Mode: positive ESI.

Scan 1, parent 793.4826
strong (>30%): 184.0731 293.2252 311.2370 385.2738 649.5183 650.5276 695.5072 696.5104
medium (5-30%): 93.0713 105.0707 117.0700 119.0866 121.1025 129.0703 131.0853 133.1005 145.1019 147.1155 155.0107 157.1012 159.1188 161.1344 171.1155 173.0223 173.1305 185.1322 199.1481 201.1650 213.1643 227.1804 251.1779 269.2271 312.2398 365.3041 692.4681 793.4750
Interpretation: Mass differences fit H3PO4 to 695.5072. Small ions: 157.1012 C12H13+, 131.0853 C10H11+, 129.0703 C10H9+, 117.0700 C9H9+. Retention 650 s.

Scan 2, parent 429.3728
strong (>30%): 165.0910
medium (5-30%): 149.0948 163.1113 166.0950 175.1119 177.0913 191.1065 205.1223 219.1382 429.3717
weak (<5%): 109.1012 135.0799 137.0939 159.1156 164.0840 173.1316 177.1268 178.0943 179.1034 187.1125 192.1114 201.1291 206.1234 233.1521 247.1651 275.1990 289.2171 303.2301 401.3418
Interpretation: C29H49O2+; most likely C29H48O2 as [M+H]+. No structure assigned. Likely class: Prenol lipids. Estimated probability 0.73. Retention 641 s.
Fragment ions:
429.3717: C29H49O2+ precursor
219.1382: C14H19O2+
205.1223: C13H17O2+
191.1065: C12H15O2+
177.0913: C11H13O2+
175.1119: C12H15O+
165.0910: C10H13O2+
163.1113: C11H15O+
135.0799: C9H11O+
Ranked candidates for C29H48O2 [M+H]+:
C=C(C)CCCC(C)CCCC(C)CCCC1(C)CCc2c(C)c(O)c(C)c(C)c2O1, p=0.30
C=C(C)C(CCC(C)CCCC(C)C)CCC1(C)CCc2c(C)c(O)c(C)c(C)c2O1, p=0.03
other, p=0.67

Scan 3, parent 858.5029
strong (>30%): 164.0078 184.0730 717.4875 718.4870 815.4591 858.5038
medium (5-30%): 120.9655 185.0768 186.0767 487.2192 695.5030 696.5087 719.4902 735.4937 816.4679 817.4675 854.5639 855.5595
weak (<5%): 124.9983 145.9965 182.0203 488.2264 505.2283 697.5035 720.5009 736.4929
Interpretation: Best ion formula, uncertain: C49H74NNaO8P+. Likely class: Glycerophospholipids. This ion alone may not settle the call. Estimated probability 0.82. Retention 597 s.
Fragment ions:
858.5038: C49H74NNaO8P+ precursor
816.4679: C47H70NaO8P+•
815.4591: C47H69NaO8P+ (C2H5N lost)
164.0078: C2H8NNaO4P+

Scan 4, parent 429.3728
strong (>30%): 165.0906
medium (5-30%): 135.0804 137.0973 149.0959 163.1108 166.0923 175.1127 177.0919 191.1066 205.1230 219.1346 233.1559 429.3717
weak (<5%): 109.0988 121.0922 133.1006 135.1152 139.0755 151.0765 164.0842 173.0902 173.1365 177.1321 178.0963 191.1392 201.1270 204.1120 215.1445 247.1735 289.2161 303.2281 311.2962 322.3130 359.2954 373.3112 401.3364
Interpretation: The ion is C29H49O2+. Likely class: Prenol lipids. A better scan would help confirm this. Estimated probability 0.94. Retention 637 s.
Fragment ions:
429.3717: C29H49O2+ precursor
289.2161: C19H29O2+
205.1230: C13H17O2+
191.1066: C12H15O2+
177.0919: C11H13O2+
175.1127: C12H15O+
165.0906: C10H13O2+
163.1108: C11H15O+
149.0959: C10H13O+
135.0804: C9H11O+
Ranked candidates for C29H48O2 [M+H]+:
C=C(C)CCCC(C)CCCC(C)CCCC1(C)CCc2c(C)c(O)c(C)c(C)c2O1, p=0.30
C=C(C)C(CCC(C)CCCC(C)C)CCC1(C)CCc2c(C)c(O)c(C)c(C)c2O1, p=0.03
other, p=0.67

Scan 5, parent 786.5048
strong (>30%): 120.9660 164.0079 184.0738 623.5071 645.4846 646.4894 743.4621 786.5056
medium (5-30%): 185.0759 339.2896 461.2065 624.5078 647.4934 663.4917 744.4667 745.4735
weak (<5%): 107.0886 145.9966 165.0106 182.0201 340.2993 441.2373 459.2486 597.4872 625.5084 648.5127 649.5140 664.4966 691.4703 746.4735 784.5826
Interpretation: The ion is C43H74NNaO8P+. Likely class: Glycerophospholipids. Estimated probability 0.98. Retention 636 s.
Fragment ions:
786.5056: C43H74NNaO8P+ precursor
743.4621: C41H69NaO8P+ (C2H5N lost)
649.5140: C41H70NaO4+
645.4846: C41H66NaO4+
461.2065: C23H35NaO6P+
339.2896: C21H39O3+
164.0079: C2H8NNaO4P+

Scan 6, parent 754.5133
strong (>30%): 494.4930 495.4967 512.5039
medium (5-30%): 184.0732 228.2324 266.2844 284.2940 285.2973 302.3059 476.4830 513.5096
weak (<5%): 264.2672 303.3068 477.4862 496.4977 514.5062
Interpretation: Probably SHexCer 32:0;O2, C38H75NO11S, as [M+H]+. Estimated probability 0.72. Retention 651 s.
Fragment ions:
512.5039: C32H66NO3+
494.4930: C32H64NO2+
476.4830: C32H62NO+
302.3059: C18H40NO2+
284.2940: C18H38NO+
266.2844: C18H36N+
228.2324: C14H30NO+

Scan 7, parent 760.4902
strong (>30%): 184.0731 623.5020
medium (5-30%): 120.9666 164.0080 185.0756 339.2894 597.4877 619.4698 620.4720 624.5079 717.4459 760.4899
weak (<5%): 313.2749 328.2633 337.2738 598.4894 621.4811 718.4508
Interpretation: Best ion formula, uncertain: C41H72NNaO8P+. Likely class: Glycerophospholipids. This ion alone may not settle the call. Estimated probability 0.89. Retention 631 s.
Fragment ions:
760.4899: C41H72NNaO8P+ precursor
717.4459: C39H67NaO8P+ (C2H5N lost)
623.5020: C39H68NaO4+
339.2894: C21H39O3+
164.0080: C2H8NNaO4P+

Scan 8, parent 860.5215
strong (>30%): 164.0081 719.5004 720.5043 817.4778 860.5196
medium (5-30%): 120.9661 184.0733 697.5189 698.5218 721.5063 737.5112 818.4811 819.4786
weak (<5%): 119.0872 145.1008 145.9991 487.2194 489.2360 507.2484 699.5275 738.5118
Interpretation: Best ion formula, uncertain: C49H76NNaO8P+. Estimated probability 0.82. Retention 608 s.
Fragment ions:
860.5196: C49H76NNaO8P+ precursor
817.4778: C47H71NaO8P+ (C2H5N lost)
719.5004: C47H68NaO4+
698.5218: C45H71NaO4+•
164.0081: C2H8NNaO4P+

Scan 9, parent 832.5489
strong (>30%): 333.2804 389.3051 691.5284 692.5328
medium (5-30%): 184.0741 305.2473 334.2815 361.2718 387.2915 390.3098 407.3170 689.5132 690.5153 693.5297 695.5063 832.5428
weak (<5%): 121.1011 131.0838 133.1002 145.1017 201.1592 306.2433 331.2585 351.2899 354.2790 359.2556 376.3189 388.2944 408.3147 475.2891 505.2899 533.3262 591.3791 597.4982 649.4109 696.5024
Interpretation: Best ion formula, uncertain: C47H79NO9P+. Retention 644 s.

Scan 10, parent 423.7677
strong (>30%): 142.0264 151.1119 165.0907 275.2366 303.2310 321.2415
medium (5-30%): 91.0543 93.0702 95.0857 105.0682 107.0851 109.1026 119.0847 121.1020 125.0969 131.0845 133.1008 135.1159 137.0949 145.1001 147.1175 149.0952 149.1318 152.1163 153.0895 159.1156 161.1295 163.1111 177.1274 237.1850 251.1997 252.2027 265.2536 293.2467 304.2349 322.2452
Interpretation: Small ions: 151.1119 C10H15O+, 149.1318 C11H17+, 147.1175 C11H15+, 133.1008 C10H13+, 107.0851 C8H11+, 95.0857 C7H11+, 93.0702 C7H9+, 91.0543 C7H7+. Retention 615 s.

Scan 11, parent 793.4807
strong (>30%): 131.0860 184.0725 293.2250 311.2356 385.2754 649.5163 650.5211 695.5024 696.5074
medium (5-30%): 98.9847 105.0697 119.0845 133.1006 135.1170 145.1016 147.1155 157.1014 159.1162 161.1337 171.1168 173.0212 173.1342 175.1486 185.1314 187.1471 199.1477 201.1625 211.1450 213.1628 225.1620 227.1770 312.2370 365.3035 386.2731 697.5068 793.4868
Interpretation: Mass differences fit H3PO4 to 695.5024. Small ions: 171.1168 C13H15+, 159.1162 C12H15+, 157.1014 C12H13+, 145.1016 C11H13+, 135.1170 C10H15+, 133.1006 C10H13+, 131.0860 C10H11+, 105.0697 C8H9+. Retention 651 s.

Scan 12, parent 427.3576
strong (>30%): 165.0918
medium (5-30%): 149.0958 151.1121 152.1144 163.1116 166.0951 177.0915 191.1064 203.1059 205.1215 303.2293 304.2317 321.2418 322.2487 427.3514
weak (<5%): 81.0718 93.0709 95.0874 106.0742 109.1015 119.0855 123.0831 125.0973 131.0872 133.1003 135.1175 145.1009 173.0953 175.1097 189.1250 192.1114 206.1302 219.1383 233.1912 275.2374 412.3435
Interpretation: C29H47O2+; most likely C29H46O2 as [M+H]+. No structure assigned. Likely class: Prenol lipids. Estimated probability 0.77. Retention 617 s.
Fragment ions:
275.2374: C19H31O+
219.1383: C14H19O2+
205.1215: C13H17O2+
203.1059: C13H15O2+
191.1064: C12H15O2+
177.0915: C11H13O2+
165.0918: C10H13O2+
163.1116: C11H15O+
151.1121: C10H15O+
149.0958: C10H13O+
145.1009: C11H13+
109.1015: C8H13+
Ranked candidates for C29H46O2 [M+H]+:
CC(C)=CCCC(C)=CCCC(C)CCCC1(C)CCc2c(C)c(O)c(C)c(C)c2O1, p=0.16
other, p=0.84

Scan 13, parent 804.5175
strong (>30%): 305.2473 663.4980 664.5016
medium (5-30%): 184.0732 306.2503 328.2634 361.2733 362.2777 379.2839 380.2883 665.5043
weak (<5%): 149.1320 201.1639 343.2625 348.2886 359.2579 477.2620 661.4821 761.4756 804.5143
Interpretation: Best ion formula, uncertain: C45H75NO9P+. Estimated probability 0.86. Retention 601 s.
Fragment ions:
804.5143: C45H75NO9P+ precursor
663.4980: C43H67O5+
477.2620: C23H42O8P+
379.2839: C23H39O4+
361.2733: C23H37O3+
359.2579: C23H35O3+
328.2634: C22H34NO+
305.2473: C20H33O2+
184.0732: C5H15NO4P+

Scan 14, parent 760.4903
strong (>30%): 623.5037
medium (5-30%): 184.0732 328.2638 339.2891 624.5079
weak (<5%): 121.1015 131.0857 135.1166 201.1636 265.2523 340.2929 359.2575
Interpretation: Best ion formula, uncertain: C43H71NO8P+. A better scan would help confirm this. Estimated probability 0.80. Retention 639 s.
Fragment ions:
623.5037: C41H67O4+
339.2891: C21H39O3+
328.2638: C22H34NO+
265.2523: C18H33O+
184.0732: C5H15NO4P+

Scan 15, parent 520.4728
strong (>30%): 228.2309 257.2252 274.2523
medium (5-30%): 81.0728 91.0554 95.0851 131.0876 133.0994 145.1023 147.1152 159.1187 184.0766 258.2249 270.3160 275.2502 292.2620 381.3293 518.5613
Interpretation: Best ion formula, uncertain: C33H62NO3+. A better scan would help confirm this. Retention 623 s.

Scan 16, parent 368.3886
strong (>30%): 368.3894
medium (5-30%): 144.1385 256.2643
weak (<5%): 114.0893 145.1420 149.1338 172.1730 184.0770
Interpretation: [M+H]+ of C24H49NO; a weak lead is 14-methyl-N-octylpentadecanamide, CCCCCCCCNC(=O)CCCCCCCCCCCCC(C)C or something close to it. Estimated probability 0.51. Retention 619 s.
Fragment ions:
368.3894: C24H50NO+ precursor
256.2643: C16H34NO+
144.1385: C8H18NO+

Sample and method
Source given for the study: food metagenome
Instrument: maXis
Sample: extract: ethanol-water (19:1); setting: solid material, frozen; material: Herring_raw; method: C18 reverse phase UHPLC, ESI positive, Bruker maXis impact HD
Study: GFOP - Food - Beverage - Data set 1
Keywords: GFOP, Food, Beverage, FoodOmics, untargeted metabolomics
